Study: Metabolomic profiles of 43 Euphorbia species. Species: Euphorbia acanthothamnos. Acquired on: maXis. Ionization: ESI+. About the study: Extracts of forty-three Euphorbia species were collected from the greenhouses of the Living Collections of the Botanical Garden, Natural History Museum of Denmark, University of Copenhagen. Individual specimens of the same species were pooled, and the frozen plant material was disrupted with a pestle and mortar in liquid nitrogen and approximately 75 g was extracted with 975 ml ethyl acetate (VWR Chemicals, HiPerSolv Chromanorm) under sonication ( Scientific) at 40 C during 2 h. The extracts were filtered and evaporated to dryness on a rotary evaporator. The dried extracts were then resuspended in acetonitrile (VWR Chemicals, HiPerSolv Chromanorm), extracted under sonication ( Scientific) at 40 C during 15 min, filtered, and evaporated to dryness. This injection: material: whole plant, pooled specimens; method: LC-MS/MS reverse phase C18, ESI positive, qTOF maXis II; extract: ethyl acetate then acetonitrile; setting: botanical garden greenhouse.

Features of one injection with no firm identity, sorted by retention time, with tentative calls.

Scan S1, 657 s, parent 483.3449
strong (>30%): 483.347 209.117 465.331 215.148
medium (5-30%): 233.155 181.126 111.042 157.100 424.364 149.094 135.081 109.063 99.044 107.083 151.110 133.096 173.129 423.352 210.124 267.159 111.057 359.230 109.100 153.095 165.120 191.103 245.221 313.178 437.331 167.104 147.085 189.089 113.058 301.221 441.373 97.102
Losses from the precursor: H2O to 465.331. Low-mass fragments fit 157.100 C12H13+, 133.096 C5H13N2O2+, 109.100 C8H13+, 99.044 C5H7O2+.

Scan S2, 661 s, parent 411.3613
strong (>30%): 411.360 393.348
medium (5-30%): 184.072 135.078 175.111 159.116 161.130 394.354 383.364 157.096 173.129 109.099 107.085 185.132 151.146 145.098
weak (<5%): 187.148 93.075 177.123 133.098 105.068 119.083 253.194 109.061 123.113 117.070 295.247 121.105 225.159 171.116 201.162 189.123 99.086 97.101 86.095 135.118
Losses from the precursor: H2O to 393.348, CO to 383.364. Low-mass fragments fit 171.116 C13H15+, 159.116 C12H15+, 117.070 C9H9+, 107.085 C8H11+, 97.101 C7H13+.

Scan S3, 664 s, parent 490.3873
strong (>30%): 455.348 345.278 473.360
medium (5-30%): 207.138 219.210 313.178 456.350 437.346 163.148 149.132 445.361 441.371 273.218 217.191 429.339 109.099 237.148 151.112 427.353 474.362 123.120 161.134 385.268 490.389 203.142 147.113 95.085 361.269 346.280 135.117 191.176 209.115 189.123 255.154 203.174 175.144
Ion formula probably C30H52NO4+.

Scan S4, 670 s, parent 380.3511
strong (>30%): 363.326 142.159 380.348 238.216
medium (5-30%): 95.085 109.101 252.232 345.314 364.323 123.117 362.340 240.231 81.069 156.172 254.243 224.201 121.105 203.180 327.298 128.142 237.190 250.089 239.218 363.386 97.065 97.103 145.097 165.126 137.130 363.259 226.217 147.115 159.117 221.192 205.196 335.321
Losses from the precursor: H2O to 362.340, H2O + NH3 to 345.314. Low-mass fragments fit 147.115 C11H15+, 142.159 C9H20N+, 109.101 C8H13+, 97.065 C6H9O+, 95.085 C7H11+, 81.069 C6H9+.

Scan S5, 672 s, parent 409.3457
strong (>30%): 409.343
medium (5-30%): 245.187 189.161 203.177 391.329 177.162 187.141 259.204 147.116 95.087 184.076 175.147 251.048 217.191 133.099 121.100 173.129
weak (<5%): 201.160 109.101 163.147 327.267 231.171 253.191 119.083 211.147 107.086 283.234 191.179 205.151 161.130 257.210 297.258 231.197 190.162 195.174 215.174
Ion formula C29H45O+; adduct and structure open.

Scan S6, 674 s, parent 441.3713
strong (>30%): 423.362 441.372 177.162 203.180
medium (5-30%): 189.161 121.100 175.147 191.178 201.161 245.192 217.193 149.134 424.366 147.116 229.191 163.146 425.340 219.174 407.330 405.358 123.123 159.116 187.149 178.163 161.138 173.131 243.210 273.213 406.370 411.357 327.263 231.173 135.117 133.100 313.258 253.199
Ion formula C30H49O2+; adduct and structure open.

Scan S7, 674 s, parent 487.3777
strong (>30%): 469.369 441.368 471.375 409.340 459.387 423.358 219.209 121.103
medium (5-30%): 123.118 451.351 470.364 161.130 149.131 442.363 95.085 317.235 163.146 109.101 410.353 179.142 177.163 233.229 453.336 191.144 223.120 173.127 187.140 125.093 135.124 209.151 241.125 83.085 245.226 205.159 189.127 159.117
Ion formula probably C31H51O4+.

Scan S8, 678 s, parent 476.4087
strong (>30%): 459.381 [C30H51O3+] 441.370 [C30H49O2+]
medium (5-30%): 460.384 191.179 [C14H23+] 423.361 325.285 343.302 442.374 219.173 [C15H23O+] 201.161 217.192 458.381 109.100 [C8H13+] 215.179 [C16H23+] 476.406 [precursor] 135.116 [C10H15+]
weak (<5%): 149.132 [C11H17+] 203.179 [C15H23+] 175.144 163.147 [C12H19+] 123.117 [C9H15+] 95.086 127.111 205.157 251.197 189.162 229.197 235.204 424.375 297.255 187.149 275.234 265.217 344.303 313.257 133.101
Ion formula probably C30H54NO3+.
